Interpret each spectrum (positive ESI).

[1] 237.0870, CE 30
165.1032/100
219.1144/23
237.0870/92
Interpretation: Ion formula probably C11H13N2O4+. This scan alone may not settle the call. Confidence 0.82.
Fragment ions: 165.1032 = C9H13N2O+ | 237.0870 = C11H13N2O4+ precursor

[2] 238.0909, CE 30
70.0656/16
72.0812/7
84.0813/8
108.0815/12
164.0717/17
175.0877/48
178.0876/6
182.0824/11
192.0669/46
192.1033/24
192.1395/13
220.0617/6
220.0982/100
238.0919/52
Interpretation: Ion formula probably C11H13N2O4+. The selected precursor is its M+1 isotope peak. Confidence 0.76.

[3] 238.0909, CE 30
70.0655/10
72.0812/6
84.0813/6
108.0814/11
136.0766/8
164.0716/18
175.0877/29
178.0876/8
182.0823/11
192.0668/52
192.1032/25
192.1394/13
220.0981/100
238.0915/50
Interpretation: Ion formula probably C11H13N2O4+. The selected precursor is its M+1 isotope peak.

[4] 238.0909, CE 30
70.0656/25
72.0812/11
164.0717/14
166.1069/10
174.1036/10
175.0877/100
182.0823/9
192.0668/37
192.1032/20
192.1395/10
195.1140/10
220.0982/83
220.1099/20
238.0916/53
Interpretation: Ion formula probably C11H13N2O4+. The selected precursor is its M+1 isotope peak. Confidence 0.76.

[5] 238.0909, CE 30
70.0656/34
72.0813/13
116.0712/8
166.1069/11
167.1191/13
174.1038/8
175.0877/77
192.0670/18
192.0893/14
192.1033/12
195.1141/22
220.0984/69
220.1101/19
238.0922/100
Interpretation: Ion formula probably C11H13N2O4+. The selected precursor is its M+1 isotope peak.

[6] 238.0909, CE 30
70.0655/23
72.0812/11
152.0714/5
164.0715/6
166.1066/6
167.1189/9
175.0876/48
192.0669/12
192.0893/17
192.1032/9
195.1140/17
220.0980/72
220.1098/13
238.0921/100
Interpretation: Ion formula probably C11H13N2O4+. The selected precursor is its M+1 isotope peak.

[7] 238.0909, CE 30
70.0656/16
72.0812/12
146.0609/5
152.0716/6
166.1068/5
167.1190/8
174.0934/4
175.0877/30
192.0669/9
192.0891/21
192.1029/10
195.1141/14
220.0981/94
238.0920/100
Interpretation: Ion formula probably C11H13N2O4+. The selected precursor is its M+1 isotope peak.

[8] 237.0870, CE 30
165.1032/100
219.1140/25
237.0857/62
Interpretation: Ion formula probably C11H13N2O4+. This scan alone may not settle the call. Confidence 0.82.
Fragment ions: 165.1032 = C9H13N2O+ | 237.0857 = C11H13N2O4+ precursor

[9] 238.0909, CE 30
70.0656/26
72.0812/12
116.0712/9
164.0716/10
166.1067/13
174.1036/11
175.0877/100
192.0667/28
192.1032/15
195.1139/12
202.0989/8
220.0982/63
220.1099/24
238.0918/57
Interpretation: Ion formula probably C11H13N2O4+. The selected precursor is its M+1 isotope peak. Confidence 0.75.

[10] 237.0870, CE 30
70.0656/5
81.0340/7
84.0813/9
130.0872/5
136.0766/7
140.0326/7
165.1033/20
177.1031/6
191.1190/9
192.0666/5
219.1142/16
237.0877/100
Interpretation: C11H13N2O4+; most likely C11H12N2O4 as [M+H]+. No structure assigned. This scan alone may not settle the call. Confidence 0.79.
Fragment ions: 70.0656 = C4H8N+ | 81.0340 = C5H5O+ | 84.0813 = C5H10N+ | 136.0766 = C8H10NO+ | 165.1033 = C9H13N2O+ | 192.0666 = C10H10NO3+ | 237.0877 = C11H13N2O4+ precursor

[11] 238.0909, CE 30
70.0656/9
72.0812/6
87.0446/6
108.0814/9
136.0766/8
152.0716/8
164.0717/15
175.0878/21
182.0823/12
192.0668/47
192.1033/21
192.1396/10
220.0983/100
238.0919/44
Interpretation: Ion formula probably C11H13N2O4+. The selected precursor is its M+1 isotope peak.

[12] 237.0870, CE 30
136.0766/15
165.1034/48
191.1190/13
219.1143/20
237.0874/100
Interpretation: C11H13N2O4+; most likely C11H12N2O4 as [M+H]+. No structure assigned. This scan alone may not settle the call. Confidence 0.79.
Fragment ions: 136.0766 = C8H10NO+ | 165.1034 = C9H13N2O+ | 237.0874 = C11H13N2O4+ precursor

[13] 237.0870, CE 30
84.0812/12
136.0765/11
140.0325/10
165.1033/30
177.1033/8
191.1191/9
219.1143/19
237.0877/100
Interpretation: C11H13N2O4+; most likely C11H12N2O4 as [M+H]+. No structure assigned. This scan alone may not settle the call. Confidence 0.79.
Fragment ions: 84.0812 = C5H10N+ | 136.0765 = C8H10NO+ | 165.1033 = C9H13N2O+ | 237.0877 = C11H13N2O4+ precursor

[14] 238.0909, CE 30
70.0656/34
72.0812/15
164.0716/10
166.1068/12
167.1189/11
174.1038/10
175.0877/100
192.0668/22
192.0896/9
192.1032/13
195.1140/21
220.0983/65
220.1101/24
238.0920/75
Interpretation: C11H13N2O4+; most likely C11H12N2O4 as [M+H]+. No structure assigned. The selected precursor is its M+1 isotope peak. Confidence 0.75.

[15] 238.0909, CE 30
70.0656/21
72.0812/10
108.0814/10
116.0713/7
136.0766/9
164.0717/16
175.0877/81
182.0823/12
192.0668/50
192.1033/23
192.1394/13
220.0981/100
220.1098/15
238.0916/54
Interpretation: Ion formula probably C11H13N2O4+. The selected precursor is its M+1 isotope peak. Confidence 0.75.

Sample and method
MS platform: Thermo Orbitrap Exploris 480
Material: feces
Extract: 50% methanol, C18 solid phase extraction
Clinical group: healthy control
Sample metadata: sample source: Fecal sample; condition: Control
Data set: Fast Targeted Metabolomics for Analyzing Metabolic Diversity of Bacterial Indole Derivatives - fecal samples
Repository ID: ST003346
